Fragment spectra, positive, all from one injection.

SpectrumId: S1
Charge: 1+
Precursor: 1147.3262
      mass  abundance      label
  266.9628         96
  281.0109        127 C6H10NaO11+
  281.9172         43
  341.1453         50 C13H25O10+
  342.1015         46
  355.0834        290
  356.1377        156 C22H21NaO3+•
  372.0999         68
  429.0719        286
  430.1267        314 C22H22O9+•
  445.0945         50
  503.1550        114
  504.2267         64
  578.2914         42
  652.1129         45
  762.7177         48
  797.7391         51
  799.9062         45
 1011.8311         57
 1075.6627         50
 1102.2236         61
 1103.1360         47
 1110.0970         57
 1111.2521        153
 1112.2664       1000
 1113.0004         47
 1128.8862         46
 1129.9569         44
END
Tentative composition C54H60NaO26+. Estimated probability 0.52. Retention 3612 s.

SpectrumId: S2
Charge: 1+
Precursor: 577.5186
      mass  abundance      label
  121.0652         40   C8H9O+
  123.0599         55
  135.0678        106
  137.0279         68
  149.0750         65
  151.0649         75
  165.0479         58
  221.1583         52
  239.1714        482
  247.1896        264 C13H27O4+
  265.2173       1000 C17H29O2+
  313.2302        403
  321.2529        214
  503.4825         95 C34H63O2+
  559.6300         58
END
Likely formula C37H70O5 ([M+H-H2O]+, ion C37H69O4+). Likely class: Glycerolipids. This scan alone may not settle the call. Estimated probability 0.88. Retention 3614 s.

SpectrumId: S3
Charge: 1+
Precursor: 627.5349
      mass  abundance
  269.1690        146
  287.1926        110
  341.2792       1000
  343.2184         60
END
Tentative composition C41H71O4+. This scan alone may not settle the call. Much of the strong signal is not assigned to this ion. Retention 3645 s.

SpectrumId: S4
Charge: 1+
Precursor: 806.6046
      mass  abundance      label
   91.0544         70    C7H7+
   93.0700         61    C7H9+
   95.0857         76   C7H11+
  105.0701         56    C8H9+
  107.0857         52   C8H11+
  119.0857         79   C9H11+
  121.1014         63   C9H13+
  131.0857         46  C10H11+
  133.1013         67  C10H13+
  184.0733       1000 C5H15NO4P+
  185.0772         50
  203.1796         54  C15H23+
  348.3632         61 C24H46N+
  361.2741        239 C23H37O3+
  386.2776         53
  387.2893        206 C25H39O3+
  389.3053         69 C25H41O3+
  392.2931         41
  415.3207        159 C27H43O3+
  417.3366         57 C27H45O3+
  420.3242         54 C22H47NO4P+
  446.3391        110 C24H49NO4P+
END
Tentative composition C47H85NO7P+. Estimated probability 0.69. Retention 3646 s.

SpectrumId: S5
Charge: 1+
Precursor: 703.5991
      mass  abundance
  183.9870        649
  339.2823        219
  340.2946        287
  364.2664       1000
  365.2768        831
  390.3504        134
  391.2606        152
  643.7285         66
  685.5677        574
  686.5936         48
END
Tentative composition C43H79N2O5+. This ion alone may not settle the call. Retention 3648 s.

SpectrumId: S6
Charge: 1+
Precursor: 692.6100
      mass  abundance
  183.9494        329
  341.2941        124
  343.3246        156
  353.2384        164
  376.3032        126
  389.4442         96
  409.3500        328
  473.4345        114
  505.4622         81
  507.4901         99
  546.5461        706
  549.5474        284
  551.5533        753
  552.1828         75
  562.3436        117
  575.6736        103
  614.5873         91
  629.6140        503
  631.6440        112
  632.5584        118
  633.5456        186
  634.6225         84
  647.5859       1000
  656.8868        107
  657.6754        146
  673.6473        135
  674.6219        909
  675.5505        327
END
Reads as inorganic or metal-containing ion. Estimated probability 0.65. Retention 3650 s.

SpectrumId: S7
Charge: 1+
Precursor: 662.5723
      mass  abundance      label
  269.1942         50
  287.1745        120
  341.2919        853
  361.2574        119
  627.5626        202 C41H73NO3+•
  645.5366       1000
END
Tentative composition C41H76NO5+. Estimated probability 0.71. Retention 3658 s.

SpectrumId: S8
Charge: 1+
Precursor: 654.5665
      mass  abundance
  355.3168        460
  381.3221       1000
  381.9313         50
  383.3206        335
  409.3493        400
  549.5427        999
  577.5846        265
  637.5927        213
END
The ion is C39H76NO6+. This scan alone may not settle the call. Retention 3734 s.

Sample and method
Sample origin: Mus musculus
Mass spectrometer: LTQ Orbitrap Velos
Run details: time: 4 days; material: lung; method: lipidomics LC-MS/MS positive mode, LTQ Orbitrap Velos
Dataset: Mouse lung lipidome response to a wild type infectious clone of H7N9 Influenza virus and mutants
Tags: omics, lipidomics, H7N9
MassIVE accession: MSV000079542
